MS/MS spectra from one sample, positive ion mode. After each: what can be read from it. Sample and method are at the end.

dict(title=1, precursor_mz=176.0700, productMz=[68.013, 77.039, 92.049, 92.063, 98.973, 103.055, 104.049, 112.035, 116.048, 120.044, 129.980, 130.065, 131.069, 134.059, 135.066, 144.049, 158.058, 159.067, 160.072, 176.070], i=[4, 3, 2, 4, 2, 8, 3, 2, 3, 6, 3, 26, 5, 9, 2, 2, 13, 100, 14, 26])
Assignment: C10H10NO2+; most likely C10H9NO2 as [M+H]+. No structure assigned. This scan alone may not settle the call. It comes off at 167 s.
Peak formulas, by exact mass: 120.044 C7H6NO+ loss of C3H4O | 130.065 C9H8N+ loss of CH2O2 | 159.067 C10H9NO+• | 176.070 C10H10NO2+ precursor
Structure candidates for C10H9NO2 [M+H]+, most likely first: Cc1cc(O)c2ccccc2[n+]1[O-] (in silico) (15%) | none of these (85%)

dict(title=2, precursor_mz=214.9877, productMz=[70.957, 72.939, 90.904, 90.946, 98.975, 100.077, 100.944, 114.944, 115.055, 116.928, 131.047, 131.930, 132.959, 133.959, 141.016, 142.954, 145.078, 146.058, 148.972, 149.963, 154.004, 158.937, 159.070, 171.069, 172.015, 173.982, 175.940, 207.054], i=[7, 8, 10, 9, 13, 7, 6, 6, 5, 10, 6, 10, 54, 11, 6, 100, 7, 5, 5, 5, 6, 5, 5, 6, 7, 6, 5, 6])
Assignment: Reads as inorganic or metal-containing ion. It comes off at 225 s.

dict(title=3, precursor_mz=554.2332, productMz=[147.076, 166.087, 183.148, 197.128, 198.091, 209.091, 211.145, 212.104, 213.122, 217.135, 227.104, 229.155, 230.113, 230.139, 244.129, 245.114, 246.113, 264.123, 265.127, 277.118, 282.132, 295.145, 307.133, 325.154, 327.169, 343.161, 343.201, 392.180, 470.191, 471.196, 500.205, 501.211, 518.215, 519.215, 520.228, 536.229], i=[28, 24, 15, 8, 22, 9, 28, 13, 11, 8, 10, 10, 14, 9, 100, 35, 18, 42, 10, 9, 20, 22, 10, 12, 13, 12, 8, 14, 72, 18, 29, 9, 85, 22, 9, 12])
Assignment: Losses from the precursor: C6H10O5 to 392.180. By mass alone: 166.087 C9H12NO2+, 147.076 C5H11N2O3+. It comes off at 152 s.

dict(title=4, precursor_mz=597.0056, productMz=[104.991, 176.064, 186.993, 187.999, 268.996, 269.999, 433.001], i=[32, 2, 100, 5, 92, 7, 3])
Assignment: Reads as salt cluster ion (C14H21O14Na8+). It comes off at 765 s.

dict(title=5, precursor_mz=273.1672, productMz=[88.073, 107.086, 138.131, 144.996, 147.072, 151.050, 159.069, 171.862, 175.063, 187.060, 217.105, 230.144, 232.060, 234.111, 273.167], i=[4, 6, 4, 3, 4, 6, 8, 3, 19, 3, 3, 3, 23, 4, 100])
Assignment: Losses from the precursor: C4H8 to 217.105. By mass alone: 107.086 C8H11+. It comes off at 706 s.

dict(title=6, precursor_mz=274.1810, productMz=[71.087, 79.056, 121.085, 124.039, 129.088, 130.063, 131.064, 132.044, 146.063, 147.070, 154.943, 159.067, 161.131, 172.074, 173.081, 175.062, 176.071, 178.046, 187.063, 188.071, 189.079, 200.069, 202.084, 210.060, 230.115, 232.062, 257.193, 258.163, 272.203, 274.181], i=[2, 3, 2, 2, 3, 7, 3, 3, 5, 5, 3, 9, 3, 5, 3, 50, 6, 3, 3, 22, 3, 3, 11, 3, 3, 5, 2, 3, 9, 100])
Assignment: C17H24NO2+; most likely C17H23NO2 as [M+H]+. No structure assigned. This scan alone may not settle the call. It comes off at 397 s.
Peak formulas, by exact mass: 124.039 C6H6NO2+ | 132.044 C8H6NO+ | 159.067 C10H9NO+• | 161.131 C12H17+ | 175.062 C10H9NO2+• | 176.071 C10H10NO2+ loss of C7H14 | 188.071 C11H10NO2+ loss of C6H14 | 274.181 C17H24NO2+ precursor
Structure candidates for C17H23NO2 [M+H]+, most likely first: 1-hydroxy-2-octylquinolin-4-one, CCCCCCCCc1cc(=O)c2ccccc2n1O (11%) | 3-hydroxy-2-octyl-1H-quinolin-4-one, CCCCCCCCc1nc2ccccc2c(O)c1O (in silico) (4%) | none of these (85%)

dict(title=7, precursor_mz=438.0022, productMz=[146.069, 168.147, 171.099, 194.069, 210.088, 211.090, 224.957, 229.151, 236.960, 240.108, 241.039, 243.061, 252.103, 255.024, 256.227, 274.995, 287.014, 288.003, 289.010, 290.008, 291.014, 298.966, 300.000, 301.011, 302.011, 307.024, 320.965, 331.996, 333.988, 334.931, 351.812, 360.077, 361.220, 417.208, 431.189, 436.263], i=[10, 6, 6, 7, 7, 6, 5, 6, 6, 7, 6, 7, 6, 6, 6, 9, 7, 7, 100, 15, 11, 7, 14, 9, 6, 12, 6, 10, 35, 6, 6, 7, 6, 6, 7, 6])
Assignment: Not annotated. It comes off at 306 s.

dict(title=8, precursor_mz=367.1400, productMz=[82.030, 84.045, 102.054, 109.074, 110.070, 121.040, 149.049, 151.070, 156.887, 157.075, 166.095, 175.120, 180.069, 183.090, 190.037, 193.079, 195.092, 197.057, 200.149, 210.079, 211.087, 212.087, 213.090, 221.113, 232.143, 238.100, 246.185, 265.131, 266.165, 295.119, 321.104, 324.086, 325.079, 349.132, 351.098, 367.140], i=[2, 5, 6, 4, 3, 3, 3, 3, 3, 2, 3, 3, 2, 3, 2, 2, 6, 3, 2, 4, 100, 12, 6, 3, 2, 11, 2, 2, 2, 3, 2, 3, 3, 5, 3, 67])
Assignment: By mass alone: 102.054 C4H8NO2+, 84.045 C4H6NO+. It comes off at 226 s.

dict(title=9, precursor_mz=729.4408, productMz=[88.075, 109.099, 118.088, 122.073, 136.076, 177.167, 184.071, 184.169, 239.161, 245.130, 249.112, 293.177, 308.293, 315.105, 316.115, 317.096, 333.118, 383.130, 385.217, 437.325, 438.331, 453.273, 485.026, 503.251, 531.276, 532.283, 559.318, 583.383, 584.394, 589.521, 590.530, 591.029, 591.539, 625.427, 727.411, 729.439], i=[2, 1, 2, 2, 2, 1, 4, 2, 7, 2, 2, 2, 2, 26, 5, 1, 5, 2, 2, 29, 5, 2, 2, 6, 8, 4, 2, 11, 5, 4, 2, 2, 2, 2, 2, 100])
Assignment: C36H66NaO13+; most likely C36H66O13 as [M+Na]+. No structure assigned. It comes off at 495 s.
Peak formulas, by exact mass: 239.161 C12H24NaO3+ | 249.112 C14H17O4+ | 316.115 C14H20O8+• | 333.118 C14H21O9+ | 383.130 C16H24NaO9+ | 385.217 C27H29O2+ | 531.276 C24H44NaO11+ | 584.394 C32H56O9+• | 625.427 C33H62NaO9+ | 729.439 C36H66NaO13+ precursor
Structure candidates for C36H66O13 [M+Na]+, most likely first: CCCCCCCCCC(CC(=O)O)OC(=O)CC(CCCCCCCCC)OC1OC(C)C(O)C(O)C1OC1OC(C)C(O)C(O)C1O (48%) | none of these (52%)

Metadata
Organism or sample type: Pseudomonas aeruginosa
MS platform: impact
Medium: LB
Setting: static 24-well plate, 37 C
Time: 72 h
Strain: PAO1
Study: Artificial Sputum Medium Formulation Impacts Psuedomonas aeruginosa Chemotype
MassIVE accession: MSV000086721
